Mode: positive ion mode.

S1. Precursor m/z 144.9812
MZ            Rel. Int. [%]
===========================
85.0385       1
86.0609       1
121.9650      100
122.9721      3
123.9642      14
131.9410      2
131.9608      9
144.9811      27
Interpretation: Reads as inorganic or metal-containing ion. Estimated probability 0.80. RT 9.2 min.

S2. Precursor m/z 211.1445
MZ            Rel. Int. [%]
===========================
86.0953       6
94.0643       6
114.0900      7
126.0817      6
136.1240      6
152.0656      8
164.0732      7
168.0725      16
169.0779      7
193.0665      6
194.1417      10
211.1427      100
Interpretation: The ion is C11H19N2O2+. A better scan would help confirm this. RT 9.3 min.

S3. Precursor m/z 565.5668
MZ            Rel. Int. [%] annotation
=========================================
85.0991       1
281.2944      28            C18H37N2+
282.2792      95            C18H36NO+
282.3315      1
283.2838      14
284.2863      3
299.3056      45            C18H39N2O+
300.3074      9
301.3171      1
309.3271      29            C20H41N2+
310.3104      92            C20H40NO+
311.3124      20
312.3165      2
327.3372      48            C20H43N2O+
328.3425      11
329.3413      2
547.5597      3
565.5665      100           C36H73N2O2+ precursor
Interpretation: Likely N-[2-(hexadecanoylamino)ethyl]octadecanamide, CCCCCCCCCCCCCCCCCC(=O)NCCNC(=O)CCCCCCCCCCCCCCC or a close isomer (C36H72N2O2, [M+H]+). Class: Fatty Acyls. Estimated probability 0.73. RT 9.5 min.
Candidates for C36H72N2O2 [M+H]+, with the chance of each: N-[2-(hexadecanoylamino)ethyl]octadecanamide, CCCCCCCCCCCCCCCCCC(=O)NCCNC(=O)CCCCCCCCCCCCCCC (73%); other (27%)

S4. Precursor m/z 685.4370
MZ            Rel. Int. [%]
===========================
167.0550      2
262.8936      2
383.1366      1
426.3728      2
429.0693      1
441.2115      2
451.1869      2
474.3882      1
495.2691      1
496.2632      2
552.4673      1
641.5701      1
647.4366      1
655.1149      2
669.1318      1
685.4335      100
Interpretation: The ion is C42H63NaO4P+. This ion alone may not settle the call. RT 9.5 min.

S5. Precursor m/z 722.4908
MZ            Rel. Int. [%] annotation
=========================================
251.0478      9
327.0792      42
328.0781      10
383.1393      20
384.1447      7
439.2035      56            C26H32O4P+
440.2007      23            C25H31NO4P+
495.2670      77            C30H40O4P+
496.2693      32
551.3317      9             C34H48O4P+ (loss of C10H21NO)
552.3297      11
607.3881      45            C38H56O4P+ (loss of C6H13NO)
608.3963      17
663.4526      100           C42H64O4P+ (loss of C2H5NO)
664.4590      53
665.4575      16
685.4345      42
686.4406      16
Interpretation: Tentative composition C44H69NO5P+. Estimated probability 0.58. RT 9.5 min.

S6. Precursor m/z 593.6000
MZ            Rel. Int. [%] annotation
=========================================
130.1309      2
282.2758      4
309.2620      2
309.2850      3
309.3260      27            C20H41N2+
309.9874      2
310.3119      100           C20H40NO+
311.3105      10
312.3257      4             C20H42NO+
327.3391      50            C20H43N2O+
328.2776      2
328.3411      16
433.3081      3
575.5841      3
576.6026      3
590.3931      3
591.3718      2
593.5997      69            C38H77N2O2+ precursor
Interpretation: Likely CCCCCCCCCCCCCCCCCC(=O)NCCNC(=O)CCCCCCCCCCCCCCCCC or a close isomer (C38H76N2O2, [M+H]+). Class: Fatty Acyls. Estimated probability 0.73. RT 9.7 min.
Candidates for C38H76N2O2 [M+H]+, with the chance of each: CCCCCCCCCCCCCCCCCC(=O)NCCNC(=O)CCCCCCCCCCCCCCCCC (73%); other (27%)

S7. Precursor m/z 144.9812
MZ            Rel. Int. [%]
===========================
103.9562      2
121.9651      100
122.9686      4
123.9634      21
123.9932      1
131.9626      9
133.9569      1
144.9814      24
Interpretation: Reads as inorganic or metal-containing ion. Estimated probability 0.80. RT 9.8 min.

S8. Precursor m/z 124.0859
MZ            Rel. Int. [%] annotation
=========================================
82.0633       2             C5H8N+ (loss of CH2N2)
83.0536       2
97.0635       2
124.0860      100           C6H10N3+ precursor
Interpretation: Likely formula C6H9N3 ([M+H]+, ion C6H10N3+). A better scan would help confirm this. Estimated probability 0.85. RT 9.9 min.
Candidates for C6H9N3 [M+H]+, with the chance of each: 2-amino-4,6-dimethylpyrimidine, Cc1cc(C)nc(N)n1 (31%); 2,5-dimethylpyrimidin-4-amine, Cc1ncc(C)c(N)n1 (24%); 3,3'-Iminobispropanenitrile, N#CCCNCCC#N (5%); other (40%)

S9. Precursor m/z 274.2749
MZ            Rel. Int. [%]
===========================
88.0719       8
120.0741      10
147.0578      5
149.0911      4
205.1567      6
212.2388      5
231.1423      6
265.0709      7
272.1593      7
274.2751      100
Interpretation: Tentative composition C16H36NO2+. RT 9.9 min.

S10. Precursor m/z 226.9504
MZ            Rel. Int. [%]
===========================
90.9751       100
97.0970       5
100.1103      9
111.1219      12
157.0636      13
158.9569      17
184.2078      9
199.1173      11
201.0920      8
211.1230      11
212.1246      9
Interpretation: Reads as salt cluster ion (C3HO4F3Na3+). A better scan would help confirm this. Estimated probability 0.95. RT 10.0 min.

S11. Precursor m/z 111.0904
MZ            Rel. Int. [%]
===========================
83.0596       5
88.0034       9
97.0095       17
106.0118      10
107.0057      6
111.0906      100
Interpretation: Tentative composition C6H11N2+. RT 10.0 min.

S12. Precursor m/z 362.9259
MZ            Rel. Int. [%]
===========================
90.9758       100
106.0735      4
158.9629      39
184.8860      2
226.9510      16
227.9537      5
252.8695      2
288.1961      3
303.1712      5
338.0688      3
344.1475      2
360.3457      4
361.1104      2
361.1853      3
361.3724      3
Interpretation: Reads as inorganic or metal-containing ion. Estimated probability 0.80. RT 10.0 min.

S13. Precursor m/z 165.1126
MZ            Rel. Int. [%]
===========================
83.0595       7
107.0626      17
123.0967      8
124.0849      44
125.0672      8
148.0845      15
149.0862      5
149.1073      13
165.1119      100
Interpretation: Tentative composition C8H13N4+. A better scan would help confirm this. RT 10.0 min.

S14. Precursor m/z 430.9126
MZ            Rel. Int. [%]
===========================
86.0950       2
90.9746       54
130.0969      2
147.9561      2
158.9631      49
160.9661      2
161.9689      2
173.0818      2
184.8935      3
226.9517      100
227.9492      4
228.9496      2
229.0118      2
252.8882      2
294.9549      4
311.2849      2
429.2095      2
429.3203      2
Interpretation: Reads as inorganic or metal-containing ion. Estimated probability 0.80. RT 10.0 min.

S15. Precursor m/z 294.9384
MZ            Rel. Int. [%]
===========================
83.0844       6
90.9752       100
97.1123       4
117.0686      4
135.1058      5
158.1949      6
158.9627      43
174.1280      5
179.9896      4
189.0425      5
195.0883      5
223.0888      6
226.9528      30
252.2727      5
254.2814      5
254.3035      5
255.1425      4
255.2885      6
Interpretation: Reads as salt cluster ion (C4O4F6Na3+). Estimated probability 0.97. RT 10.0 min.

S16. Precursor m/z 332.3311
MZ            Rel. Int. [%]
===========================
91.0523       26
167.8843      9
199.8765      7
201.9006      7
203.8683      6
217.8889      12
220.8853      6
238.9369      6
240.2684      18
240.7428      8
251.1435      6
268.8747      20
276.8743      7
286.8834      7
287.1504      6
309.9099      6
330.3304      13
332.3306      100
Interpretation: Tentative composition C23H42N+. RT 10.0 min.

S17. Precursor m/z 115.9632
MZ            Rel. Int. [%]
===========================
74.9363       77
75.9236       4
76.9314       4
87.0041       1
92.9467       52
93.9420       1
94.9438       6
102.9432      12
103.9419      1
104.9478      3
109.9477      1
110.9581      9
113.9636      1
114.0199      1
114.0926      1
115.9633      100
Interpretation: Reads as inorganic or metal-containing ion. Estimated probability 0.80. RT 10.0 min.

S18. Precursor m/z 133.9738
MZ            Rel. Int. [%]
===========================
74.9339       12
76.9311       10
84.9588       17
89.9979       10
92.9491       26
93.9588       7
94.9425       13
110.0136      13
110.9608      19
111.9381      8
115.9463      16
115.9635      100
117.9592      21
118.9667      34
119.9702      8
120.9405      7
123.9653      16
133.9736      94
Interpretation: Tentative composition C3H4NOS2+. A better scan would help confirm this. RT 10.0 min.

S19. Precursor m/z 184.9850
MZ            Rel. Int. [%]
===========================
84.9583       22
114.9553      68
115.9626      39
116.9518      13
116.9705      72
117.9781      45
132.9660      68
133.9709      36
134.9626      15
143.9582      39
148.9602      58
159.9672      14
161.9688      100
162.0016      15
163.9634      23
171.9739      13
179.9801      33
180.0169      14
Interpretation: Reads as inorganic or metal-containing ion. Estimated probability 0.80. RT 10.1 min.

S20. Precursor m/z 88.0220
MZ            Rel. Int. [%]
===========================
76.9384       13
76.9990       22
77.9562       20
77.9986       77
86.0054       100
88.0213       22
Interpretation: Tentative composition C3H6NS+. A better scan would help confirm this. RT 10.1 min.

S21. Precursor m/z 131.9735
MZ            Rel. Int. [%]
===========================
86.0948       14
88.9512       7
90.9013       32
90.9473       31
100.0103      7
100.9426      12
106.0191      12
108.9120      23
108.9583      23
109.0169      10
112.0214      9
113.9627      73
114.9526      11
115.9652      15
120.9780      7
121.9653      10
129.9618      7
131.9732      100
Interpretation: Reads as inorganic or metal-containing ion. A better scan would help confirm this. Estimated probability 0.78. RT 10.1 min.

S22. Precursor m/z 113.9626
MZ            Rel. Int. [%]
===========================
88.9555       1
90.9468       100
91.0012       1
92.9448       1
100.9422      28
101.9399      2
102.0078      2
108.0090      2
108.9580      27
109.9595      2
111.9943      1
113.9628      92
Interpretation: Reads as inorganic or metal-containing ion. A better scan would help confirm this. Estimated probability 0.78. RT 10.1 min.

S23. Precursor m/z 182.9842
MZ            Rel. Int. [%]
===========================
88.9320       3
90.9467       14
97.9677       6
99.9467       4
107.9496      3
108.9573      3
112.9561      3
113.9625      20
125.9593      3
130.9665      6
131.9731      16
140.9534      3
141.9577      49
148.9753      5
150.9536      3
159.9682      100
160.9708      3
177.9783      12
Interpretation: Reads as inorganic or metal-containing ion. Estimated probability 0.80. RT 10.1 min.

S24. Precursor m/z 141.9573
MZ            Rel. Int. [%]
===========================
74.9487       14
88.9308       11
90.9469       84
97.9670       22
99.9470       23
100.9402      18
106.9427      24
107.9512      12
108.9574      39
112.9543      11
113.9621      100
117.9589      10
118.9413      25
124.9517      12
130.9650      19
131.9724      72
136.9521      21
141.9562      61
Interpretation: Reads as inorganic or metal-containing ion. Estimated probability 0.80. RT 10.1 min.

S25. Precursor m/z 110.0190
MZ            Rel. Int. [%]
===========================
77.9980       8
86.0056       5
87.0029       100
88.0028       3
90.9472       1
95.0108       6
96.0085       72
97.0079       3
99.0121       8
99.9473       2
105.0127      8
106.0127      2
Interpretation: Reads as magnesium adduct ion (MgC2H7O2Na+). Estimated probability 0.81. RT 10.2 min.

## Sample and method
MS platform: maXis 4G
Run details: run type: blank
Dataset: AMG Bloom Attack
